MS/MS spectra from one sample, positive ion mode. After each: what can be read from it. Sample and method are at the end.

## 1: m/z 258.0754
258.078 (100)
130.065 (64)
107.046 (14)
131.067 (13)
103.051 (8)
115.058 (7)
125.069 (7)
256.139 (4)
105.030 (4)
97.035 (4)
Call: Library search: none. No formula scored well. Observed at 5.4 min.

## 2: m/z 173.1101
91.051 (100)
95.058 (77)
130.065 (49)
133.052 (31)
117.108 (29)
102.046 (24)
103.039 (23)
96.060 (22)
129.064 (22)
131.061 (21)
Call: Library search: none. No formula scored well. Mass differences fit C3H6 to 131.061. Observed at 5.5 min.

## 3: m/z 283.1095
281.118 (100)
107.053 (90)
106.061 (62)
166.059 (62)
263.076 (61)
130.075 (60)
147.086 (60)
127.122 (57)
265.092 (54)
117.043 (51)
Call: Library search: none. No formula scored well. Small ions: 127.122 C7H15N2+. Observed at 5.6 min.

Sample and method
Organism: Bacteria (unidentified marine isolate)
MS platform: micrOTOF-Q II
Study design: Marine bacteria isolates were grown in A1 liquid medium and extracted with ethyl acetate for molecular networking. Isolates are annotated with insecticidal and cytotoxic activity and origin.
Extract: ethyl acetate
Medium: A1 liquid medium
Method: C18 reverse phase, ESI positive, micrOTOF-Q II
Material: bacterial culture extract
Insecticidal activity class: C
Study: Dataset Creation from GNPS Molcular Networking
